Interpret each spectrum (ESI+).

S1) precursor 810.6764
(184.0248, 3)
(264.2464, 4)
(618.6670, 6)
(630.6521, 100) "C43H84NO+"
(631.3707, 4)
(632.6451, 11)
(648.6492, 44)
(669.6390, 6) "C42H85O5+"
(751.5453, 4)
(792.6957, 2)
Call: A weak lead: HexCer 42:2;O2, C48H91NO8, [M+H]+. This scan alone may not settle the call. Estimated probability 0.67. tR 56.9 min.

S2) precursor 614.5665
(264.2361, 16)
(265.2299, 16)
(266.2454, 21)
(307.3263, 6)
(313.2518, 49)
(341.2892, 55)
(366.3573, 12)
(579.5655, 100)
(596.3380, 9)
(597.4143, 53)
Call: Composition C37H76NO5+; not identified further. tR 57.2 min.

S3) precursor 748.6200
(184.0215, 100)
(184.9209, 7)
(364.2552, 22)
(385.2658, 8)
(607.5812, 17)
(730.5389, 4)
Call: Tentative composition C42H87NO7P+. This scan alone may not settle the call. Much of the strong signal is not assigned to this ion. tR 56.9 min.

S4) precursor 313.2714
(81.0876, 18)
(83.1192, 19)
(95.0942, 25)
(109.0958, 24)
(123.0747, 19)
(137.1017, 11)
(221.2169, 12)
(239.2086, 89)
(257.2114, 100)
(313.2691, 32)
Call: Composition C19H37O3+; not identified further. This scan alone may not settle the call. Much of the strong signal is not assigned to this ion. tR 56.8 min.

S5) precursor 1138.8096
(634.6297, 14)
(652.6686, 100) "C46H86N+"
(814.6777, 16) "C47H92NO9+"
(976.7095, 33) "C49H102NO17+"
(1120.8287, 3)
Call: Ion C60H116NO18+, likely [M+H]+ of C60H115NO18; structure open. Likely class: Sphingolipids. Estimated probability 0.72. tR 56.9 min.

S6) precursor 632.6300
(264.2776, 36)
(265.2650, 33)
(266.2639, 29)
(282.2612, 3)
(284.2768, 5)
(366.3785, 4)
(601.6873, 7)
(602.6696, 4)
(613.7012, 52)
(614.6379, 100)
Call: Tentative composition C42H82NO2+. This scan alone may not settle the call. Much of the strong signal is not assigned to this ion. tR 57.3 min.

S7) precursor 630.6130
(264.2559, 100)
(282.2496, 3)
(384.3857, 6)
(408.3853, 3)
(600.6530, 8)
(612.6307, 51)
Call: Tentative composition C42H80NO2+. This scan alone may not settle the call. Much of the strong signal is not assigned to this ion. tR 57.2 min.

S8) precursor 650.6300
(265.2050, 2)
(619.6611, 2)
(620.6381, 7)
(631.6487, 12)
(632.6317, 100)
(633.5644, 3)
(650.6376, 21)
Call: Reads as inorganic or metal-containing ion. Estimated probability 0.80. tR 57.5 min.

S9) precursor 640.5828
(313.2406, 12)
(339.2842, 64) "C21H39O3+"
(341.2878, 77)
(367.3172, 12) "C23H43O3+"
(605.5689, 100)
(606.2090, 3)
(622.8401, 11)
(623.5721, 86)
(624.2440, 3)
Call: Tentative composition C39H78NO5+. Estimated probability 0.82. tR 57.0 min.

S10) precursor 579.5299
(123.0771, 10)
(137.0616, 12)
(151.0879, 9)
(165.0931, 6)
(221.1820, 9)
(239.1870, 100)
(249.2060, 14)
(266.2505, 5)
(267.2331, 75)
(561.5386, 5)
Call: Composition C37H71O4+; not identified further. This scan alone may not settle the call. tR 57.2 min.

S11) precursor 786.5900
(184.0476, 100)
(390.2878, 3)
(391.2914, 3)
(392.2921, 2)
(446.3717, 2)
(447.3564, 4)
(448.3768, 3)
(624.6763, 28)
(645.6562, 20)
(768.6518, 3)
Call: Tentative composition C44H85NO8P+. This scan alone may not settle the call. Estimated probability 0.64. tR 56.7 min.

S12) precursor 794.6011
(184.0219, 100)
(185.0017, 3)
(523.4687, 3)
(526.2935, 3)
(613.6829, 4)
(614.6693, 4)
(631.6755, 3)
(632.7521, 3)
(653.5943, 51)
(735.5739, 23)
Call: Tentative composition C46H85NO7P+. This scan alone may not settle the call. Much of the strong signal is not assigned to this ion. tR 57.1 min.

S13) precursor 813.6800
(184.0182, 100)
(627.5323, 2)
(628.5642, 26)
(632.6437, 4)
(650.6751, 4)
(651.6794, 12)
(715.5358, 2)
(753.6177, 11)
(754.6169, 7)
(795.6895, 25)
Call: Tentative composition C47H94N2O6P+. tR 56.7 min.

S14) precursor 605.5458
(135.0364, 2)
(247.1641, 7)
(249.1875, 2)
(265.1917, 32) "C20H25+"
(267.2014, 13)
(293.2038, 5)
(321.2406, 7) "C20H33O3+"
(341.2635, 11) "C20H37O4+"
(531.5086, 5) "C36H67O2+"
(605.5482, 100) "precursor"
Call: Ion C39H73O4+, likely [M+H-H2O]+ of C39H74O5; structure open. Likely class: Glycerolipids. This scan alone may not settle the call. Estimated probability 0.88. tR 57.0 min.

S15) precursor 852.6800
(184.0108, 100)
(184.9289, 2)
(566.5597, 2)
(653.5870, 4) "C44H77O3+"
(710.9384, 3)
(711.6630, 33) "C48H87O3+"
(792.6275, 21) "C47H87NO6P+"
(793.6542, 11)
(835.5842, 6)
Call: Probably PC O-42:4, C50H94NO7P, as [M+H]+. This scan alone may not settle the call. Estimated probability 0.71. tR 57.4 min.

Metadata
Sample origin: Homo sapiens
Mass spectrometer: LTQ Orbitrap Velos
Preparation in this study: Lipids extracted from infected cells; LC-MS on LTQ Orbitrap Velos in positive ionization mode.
Run details: strain: 2B4; material: cells; dose: MOI 5; treatment: icSARS-CoV infection; time: 60 h post-infection; method: lipidomics, positive ionization, LTQ Orbitrap Velos
Project: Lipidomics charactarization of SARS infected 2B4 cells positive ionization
Keywords: proteomics
MassIVE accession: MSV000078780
